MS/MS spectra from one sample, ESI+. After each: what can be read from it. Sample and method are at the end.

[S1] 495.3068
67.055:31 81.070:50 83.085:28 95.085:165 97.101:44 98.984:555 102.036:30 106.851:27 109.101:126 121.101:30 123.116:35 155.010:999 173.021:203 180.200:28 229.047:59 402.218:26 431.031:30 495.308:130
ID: Ion C24H48O8P+, likely [M+H]+ of C24H47O8P; structure open. Confidence 0.98. RT 6.9 min.
Annotated peaks: m/z 81.070 C6H9+; m/z 95.085 C7H11+; m/z 97.101 C7H13+; m/z 98.984 H4O4P+; m/z 109.101 C8H13+; m/z 155.010 C3H8O5P+; m/z 173.021 C3H10O6P+; m/z 229.047 C6H14O7P+; m/z 495.308 precursor

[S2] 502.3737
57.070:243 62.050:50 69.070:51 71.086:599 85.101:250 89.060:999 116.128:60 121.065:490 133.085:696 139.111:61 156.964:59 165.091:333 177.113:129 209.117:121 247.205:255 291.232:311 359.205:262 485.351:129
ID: [M+NH4]+ of C27H48O7; a weak lead is CCCCCCCCCc1ccc(OCCOCCOCCOCCOCCOCCO)cc1 or something close to it. Likely class: Benzene and substituted derivatives. Confidence 0.51. RT 6.9 min.
Ranked candidates for C27H48O7 [M+NH4]+: CCCCCCC(C)(C)c1ccc(OCCOCCOCCOCCOCCOCCO)cc1, p=0.21; CCCCCCCCCc1ccc(OCCOCCOCCOCCOCCOCCO)cc1, p=0.14; not listed, p=0.65
Annotated peaks: m/z 57.070 C4H9+; m/z 69.070 C5H9+; m/z 71.086 C5H11+; m/z 85.101 C6H13+; m/z 121.065 C8H9O+; m/z 139.111 C9H15O+; m/z 165.091 C10H13O2+; m/z 209.117 C12H17O3+; m/z 247.205 C17H27O+; m/z 359.205 C18H31O7+

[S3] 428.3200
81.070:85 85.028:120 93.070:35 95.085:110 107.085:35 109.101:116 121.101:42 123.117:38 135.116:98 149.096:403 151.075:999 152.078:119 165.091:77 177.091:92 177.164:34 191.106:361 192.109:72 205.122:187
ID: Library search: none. Ranked ion formulas (unconfirmed): C24H46NO3S+, score 0.09. Fragments with one fitting formula: 149.096 C10H13O+, 135.116 C10H15+, 109.101 C8H13+, 95.085 C7H11+, 85.028 C4H5O2+, 81.070 C6H9+. RT 6.9 min.

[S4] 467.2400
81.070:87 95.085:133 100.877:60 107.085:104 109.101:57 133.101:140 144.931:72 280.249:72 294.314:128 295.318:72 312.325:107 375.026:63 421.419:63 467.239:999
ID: Best ion formula, uncertain: C26H36NaO6+. RT 7.0 min.

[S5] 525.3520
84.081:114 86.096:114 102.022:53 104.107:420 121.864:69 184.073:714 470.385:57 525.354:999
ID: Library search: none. No confident formula. Fragments with one fitting formula: 104.107 C5H14NO+, 86.096 C5H12N+, 84.081 C5H10N+. Possible markers: 104.107 (choline), 84.081 (lysine or pipecolate immonium). RT 7.0 min.

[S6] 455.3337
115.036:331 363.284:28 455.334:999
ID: Ion C24H48NaO6+, likely [M+Na]+ of C24H48O6; structure open. Confidence 1.00. RT 7.0 min.
Annotated peaks: m/z 115.036 C3H8NaO3+; m/z 455.334 precursor

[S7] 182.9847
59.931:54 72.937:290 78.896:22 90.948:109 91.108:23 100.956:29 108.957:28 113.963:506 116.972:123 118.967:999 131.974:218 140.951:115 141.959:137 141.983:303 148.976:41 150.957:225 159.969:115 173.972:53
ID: Likely inorganic or metal-containing ion. Confidence 0.80. RT 7.1 min.

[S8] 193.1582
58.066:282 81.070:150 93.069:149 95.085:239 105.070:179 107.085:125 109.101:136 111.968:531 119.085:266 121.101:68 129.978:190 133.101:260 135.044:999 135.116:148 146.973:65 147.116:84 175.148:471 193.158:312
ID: Ion C13H21O+, likely [M+H]+ of C13H20O; structure open. Confidence 0.74. RT 7.1 min.
Ranked candidates for C13H20O [M+H]+: Ionone, CC(=O)C=CC1C(C)=CCCC1(C)C, p=0.18; not listed, p=0.82
Annotated peaks: m/z 81.070 C6H9+; m/z 93.069 C7H9+; m/z 95.085 C7H11+ (loss of C6H10O); m/z 105.070 C8H9+ (loss of C5H12O); m/z 107.085 C8H11+ (loss of C5H10O); m/z 109.101 C8H13+ (loss of C5H8O); m/z 119.085 C9H11+ (loss of C4H10O); m/z 121.101 C9H13+ (loss of C4H8O); m/z 133.101 C10H13+ (loss of C3H8O); m/z 135.116 C10H15+ (loss of C3H6O); m/z 147.116 C11H15+ (loss of C2H6O); m/z 175.148 C13H19+ (loss of H2O); m/z 193.158 precursor

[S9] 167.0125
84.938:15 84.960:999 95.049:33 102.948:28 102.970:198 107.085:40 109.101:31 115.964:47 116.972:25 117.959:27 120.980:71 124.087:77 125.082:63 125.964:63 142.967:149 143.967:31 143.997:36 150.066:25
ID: Likely inorganic or metal-containing ion. Confidence 0.80. RT 7.1 min.

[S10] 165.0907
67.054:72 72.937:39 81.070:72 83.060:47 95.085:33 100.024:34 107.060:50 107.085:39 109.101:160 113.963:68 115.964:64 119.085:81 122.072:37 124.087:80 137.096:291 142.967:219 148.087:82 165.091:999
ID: [M+H]+ of C10H12O2; best candidate, uncertain: Duroquinone, CC1=C(C)C(=O)C(C)=C(C)C1=O. Confidence 0.61. RT 7.1 min.
Ranked candidates for C10H12O2 [M+H]+: Duroquinone, CC1=C(C)C(=O)C(C)=C(C)C1=O, p=0.61; CC1=C2CCC(C)C=C2OC1=O, p=0.04; not listed, p=0.35
Annotated peaks: m/z 67.054 C5H7+ (loss of C5H6O2); m/z 81.070 C6H9+ (loss of C4H4O2); m/z 95.085 C7H11+ (loss of C3H2O2); m/z 107.085 C8H11+ (loss of C2H2O2); m/z 109.101 C8H13+ (loss of C2O2); m/z 119.085 C9H11+ (loss of CH2O2); m/z 122.072 C8H10O+•; m/z 137.096 C9H13O+ (loss of CO); m/z 165.091 precursor

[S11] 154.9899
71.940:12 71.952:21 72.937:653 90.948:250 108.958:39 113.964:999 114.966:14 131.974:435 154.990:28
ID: Likely inorganic or metal-containing ion. Confidence 0.80. RT 7.2 min.

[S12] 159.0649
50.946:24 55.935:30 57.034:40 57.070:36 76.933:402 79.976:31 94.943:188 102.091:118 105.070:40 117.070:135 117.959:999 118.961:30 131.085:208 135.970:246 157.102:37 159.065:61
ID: Likely inorganic or metal-containing ion. A better scan would help confirm this. Confidence 0.78. RT 7.2 min.

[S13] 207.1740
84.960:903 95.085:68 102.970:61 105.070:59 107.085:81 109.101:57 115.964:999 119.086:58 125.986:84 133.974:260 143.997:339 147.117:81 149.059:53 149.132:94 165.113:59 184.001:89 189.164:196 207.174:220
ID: Composition C14H23O+; not identified further. Some main peaks are unassigned, so the spectrum may be mixed. RT 7.2 min.

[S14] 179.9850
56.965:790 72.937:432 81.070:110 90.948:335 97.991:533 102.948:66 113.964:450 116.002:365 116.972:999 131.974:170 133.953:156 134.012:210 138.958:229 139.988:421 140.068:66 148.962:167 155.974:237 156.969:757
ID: Likely inorganic or metal-containing ion. Confidence 0.80. RT 7.2 min.

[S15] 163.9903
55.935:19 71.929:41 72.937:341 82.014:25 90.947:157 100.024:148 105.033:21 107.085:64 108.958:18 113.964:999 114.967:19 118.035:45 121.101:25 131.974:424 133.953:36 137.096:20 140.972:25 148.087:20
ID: Likely inorganic or metal-containing ion. Confidence 0.80. RT 7.2 min.

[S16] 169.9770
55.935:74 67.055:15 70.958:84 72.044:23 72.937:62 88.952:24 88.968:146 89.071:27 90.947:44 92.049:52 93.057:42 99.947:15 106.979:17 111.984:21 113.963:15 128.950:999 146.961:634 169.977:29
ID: Likely inorganic or metal-containing ion. Confidence 0.80. RT 7.2 min.

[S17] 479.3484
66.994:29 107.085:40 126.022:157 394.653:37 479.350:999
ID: Composition C30H48NaO3+; not identified further. This ion alone may not settle the call. RT 7.3 min.

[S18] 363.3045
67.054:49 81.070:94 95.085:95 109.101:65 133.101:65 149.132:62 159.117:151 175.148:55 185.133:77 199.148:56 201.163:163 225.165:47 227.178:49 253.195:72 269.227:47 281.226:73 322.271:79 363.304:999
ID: Best ion formula, uncertain: C27H39+. A better scan would help confirm this. Confidence 0.74. RT 7.3 min.
Annotated peaks: m/z 67.054 C5H7+; m/z 81.070 C6H9+; m/z 95.085 C7H11+; m/z 109.101 C8H13+; m/z 133.101 C10H13+; m/z 149.132 C11H17+; m/z 159.117 C12H15+; m/z 175.148 C13H19+; m/z 185.133 C14H17+; m/z 199.148 C15H19+; m/z 201.163 C15H21+; m/z 253.195 C19H25+; m/z 269.227 C20H29+ (loss of C7H10); m/z 281.226 C21H29+ (loss of C6H10); m/z 363.304 precursor

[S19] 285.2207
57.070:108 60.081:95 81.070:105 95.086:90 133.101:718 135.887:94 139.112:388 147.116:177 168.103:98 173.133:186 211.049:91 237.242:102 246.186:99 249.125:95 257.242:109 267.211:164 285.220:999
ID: Ion C20H29O+, likely [M+H]+ of C20H28O; structure open. Confidence 0.77. RT 7.3 min.
Ranked candidates: 3,4-didehydro retinol, CC(C=CC1=C(C)C=CCC1(C)C)=CC=CC(C)=CCO as [M+H]+, p=0.32; Oryzalexin B, C=CC1(C)C=C2C(O)CC3C(C)(C)C(=O)CCC3(C)C2CC1 as [M+H-H2O]+, p=0.04; CC1=C(C)C2C(=CC1C)CCC1C3CCC(=O)C3CCC21 as [M+H]+, p=0.04; not listed, p=0.60
Annotated peaks: m/z 57.070 C4H9+; m/z 81.070 C6H9+; m/z 95.086 C7H11+; m/z 133.101 C10H13+; m/z 139.112 C9H15O+; m/z 147.116 C11H15+; m/z 173.133 C13H17+; m/z 267.211 C20H27+ (loss of H2O); m/z 285.220 precursor

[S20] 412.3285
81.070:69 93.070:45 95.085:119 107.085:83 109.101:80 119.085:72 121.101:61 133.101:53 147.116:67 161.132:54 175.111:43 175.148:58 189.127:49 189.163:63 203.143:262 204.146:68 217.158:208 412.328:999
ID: Best ion formula, uncertain: C28H43O2+. What was isolated is the M+1 isotope of that ion. Confidence 0.74. RT 7.3 min.

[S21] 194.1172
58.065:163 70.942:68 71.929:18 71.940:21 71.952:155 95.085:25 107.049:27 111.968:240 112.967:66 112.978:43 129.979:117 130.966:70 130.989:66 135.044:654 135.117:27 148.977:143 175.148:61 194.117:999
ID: [M]+ of C11H16NO2; best candidate, uncertain: (4-carboxyphenyl)methyl-trimethylazanium, C[N+](C)(C)Cc1ccc(C(=O)O)cc1. RT 7.3 min.

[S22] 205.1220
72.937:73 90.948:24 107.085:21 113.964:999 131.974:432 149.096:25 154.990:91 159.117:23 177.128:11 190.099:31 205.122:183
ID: Likely inorganic or metal-containing ion. Confidence 0.80. RT 7.4 min.

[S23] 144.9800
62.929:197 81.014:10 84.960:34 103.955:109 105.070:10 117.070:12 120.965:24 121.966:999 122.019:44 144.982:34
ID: Likely inorganic or metal-containing ion. Confidence 0.80. RT 7.4 min.

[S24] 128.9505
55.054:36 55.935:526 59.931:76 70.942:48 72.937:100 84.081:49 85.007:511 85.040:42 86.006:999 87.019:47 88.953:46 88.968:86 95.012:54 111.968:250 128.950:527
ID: Likely inorganic or metal-containing ion. Confidence 0.80. RT 7.4 min.

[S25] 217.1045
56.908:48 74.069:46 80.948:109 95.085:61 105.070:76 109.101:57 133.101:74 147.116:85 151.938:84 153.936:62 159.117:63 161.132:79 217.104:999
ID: Likely inorganic or metal-containing ion. A better scan would help confirm this. Confidence 0.78. RT 7.4 min.

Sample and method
Organism: Mus musculus
Instrument: Q Exactive
Sleep: ad libitum
Treatment: BBS (control)
Material: stool
Time: post stress
Extract: methanol-water (1:1)
Latitude and longitude as deposited: 42.06 N, 87.67 W
Method: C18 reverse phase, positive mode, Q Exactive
Strain: C57BL/6N
Dataset: ONR Primary - Stool
Keywords: sleep, GNPS, ONR, Stool, Metabolomics
